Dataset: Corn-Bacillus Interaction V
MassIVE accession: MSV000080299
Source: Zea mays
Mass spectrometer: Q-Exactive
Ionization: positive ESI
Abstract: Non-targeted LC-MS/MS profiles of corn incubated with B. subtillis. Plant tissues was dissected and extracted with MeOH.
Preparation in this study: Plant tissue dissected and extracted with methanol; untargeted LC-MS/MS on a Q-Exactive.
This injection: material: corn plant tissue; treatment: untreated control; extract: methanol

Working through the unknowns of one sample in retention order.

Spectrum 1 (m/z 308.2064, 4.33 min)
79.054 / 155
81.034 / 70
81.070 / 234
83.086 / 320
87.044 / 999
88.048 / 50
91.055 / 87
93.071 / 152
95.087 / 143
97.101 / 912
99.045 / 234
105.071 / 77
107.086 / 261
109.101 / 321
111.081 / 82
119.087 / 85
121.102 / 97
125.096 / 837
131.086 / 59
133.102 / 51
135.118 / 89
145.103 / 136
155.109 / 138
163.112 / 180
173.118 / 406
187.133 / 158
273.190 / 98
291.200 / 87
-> Ranked ion formulas (unconfirmed): C14H30NO6+ (score 0.44, explains 68%). Small ions: 173.118 C9H17O3+, 131.086 C10H11+, 107.086 C8H11+, 105.071 C8H9+, 97.101 C7H13+, 87.044 C4H7O2+, 83.086 C6H11+, 81.070 C6H9+, 81.034 C5H5O+, 79.054 C6H7+.

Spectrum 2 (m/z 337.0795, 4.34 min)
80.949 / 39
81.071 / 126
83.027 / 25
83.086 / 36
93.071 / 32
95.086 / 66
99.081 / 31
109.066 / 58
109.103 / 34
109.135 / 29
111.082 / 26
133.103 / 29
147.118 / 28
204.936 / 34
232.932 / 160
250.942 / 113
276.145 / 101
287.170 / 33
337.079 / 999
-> Small ions: 109.066 C7H9O+, 99.081 C6H11O+, 95.086 C7H11+, 93.071 C7H9+, 83.086 C6H11+.

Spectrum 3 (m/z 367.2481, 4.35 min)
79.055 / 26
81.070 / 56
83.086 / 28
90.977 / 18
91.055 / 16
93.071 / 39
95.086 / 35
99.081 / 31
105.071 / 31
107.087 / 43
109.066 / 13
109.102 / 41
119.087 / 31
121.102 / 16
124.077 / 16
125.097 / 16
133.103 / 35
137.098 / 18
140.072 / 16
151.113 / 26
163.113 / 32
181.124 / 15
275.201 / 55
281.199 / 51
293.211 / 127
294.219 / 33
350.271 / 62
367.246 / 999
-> Small ions: 99.081 C6H11O+, 93.071 C7H9+, 91.055 C7H7+, 83.086 C6H11+, 81.070 C6H9+, 79.055 C6H7+.

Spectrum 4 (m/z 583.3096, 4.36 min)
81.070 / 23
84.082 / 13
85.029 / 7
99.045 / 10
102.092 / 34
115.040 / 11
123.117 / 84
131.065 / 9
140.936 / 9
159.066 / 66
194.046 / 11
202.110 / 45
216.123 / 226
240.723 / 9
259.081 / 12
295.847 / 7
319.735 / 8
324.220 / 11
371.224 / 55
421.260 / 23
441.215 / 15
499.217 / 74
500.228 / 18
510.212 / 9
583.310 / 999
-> Composition C28H48NaO11+; not identified further. Another ion of the same compound would help confirm this.

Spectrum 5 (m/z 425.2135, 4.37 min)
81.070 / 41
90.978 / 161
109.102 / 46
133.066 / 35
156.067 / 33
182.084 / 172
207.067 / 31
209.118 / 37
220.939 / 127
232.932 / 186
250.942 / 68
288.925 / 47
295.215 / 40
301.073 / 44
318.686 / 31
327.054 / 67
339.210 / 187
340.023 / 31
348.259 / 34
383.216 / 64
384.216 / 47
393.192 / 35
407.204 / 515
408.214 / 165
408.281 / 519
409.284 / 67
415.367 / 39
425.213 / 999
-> Neutral losses: H2O to 407.204. Small ions: 81.070 C6H9+.

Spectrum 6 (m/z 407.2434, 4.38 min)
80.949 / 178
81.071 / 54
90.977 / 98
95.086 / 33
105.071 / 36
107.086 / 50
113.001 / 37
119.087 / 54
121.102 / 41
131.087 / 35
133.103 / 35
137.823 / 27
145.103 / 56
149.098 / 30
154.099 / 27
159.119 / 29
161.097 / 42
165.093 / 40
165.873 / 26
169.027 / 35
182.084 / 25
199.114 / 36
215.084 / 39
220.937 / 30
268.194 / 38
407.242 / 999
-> Tentative composition C23H35O6+.

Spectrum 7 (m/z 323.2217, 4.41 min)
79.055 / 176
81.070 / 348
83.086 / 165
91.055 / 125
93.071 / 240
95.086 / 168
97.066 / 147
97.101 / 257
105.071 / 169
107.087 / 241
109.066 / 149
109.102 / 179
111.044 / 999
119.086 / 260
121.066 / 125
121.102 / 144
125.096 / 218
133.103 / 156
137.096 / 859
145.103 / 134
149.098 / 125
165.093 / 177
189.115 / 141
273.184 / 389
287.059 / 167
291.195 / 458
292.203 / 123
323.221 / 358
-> Tentatively the lipid FA 18:4;O2 methyl ester (C19H30O4, [M+H]+). (p = 0.51).
Annotated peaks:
  79.055 C6H7+
  81.070 C6H9+
  83.086 C6H11+
  91.055 C7H7+
  93.071 C7H9+
  95.086 C7H11+
  97.101 C7H13+
  105.071 C8H9+
  111.044 C6H7O2+
  119.086 C9H11+
  125.096 C8H13O+
  137.096 C9H13O+
  273.184 C18H25O2+
  291.195 C18H27O3+
  292.203 C18H28O3+•
  323.221 C19H31O4+ precursor

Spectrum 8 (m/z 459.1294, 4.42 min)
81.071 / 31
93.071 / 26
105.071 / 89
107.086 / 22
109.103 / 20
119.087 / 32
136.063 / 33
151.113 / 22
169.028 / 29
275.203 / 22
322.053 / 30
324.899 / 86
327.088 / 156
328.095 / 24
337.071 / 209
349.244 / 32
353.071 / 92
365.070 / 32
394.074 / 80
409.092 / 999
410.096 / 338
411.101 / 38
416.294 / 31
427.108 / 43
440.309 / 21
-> Tentative composition C23H23O10+. (p = 0.51).
Annotated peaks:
  327.088 C18H15O6+
  337.071 C19H13O6+
  409.092 C22H17O8+
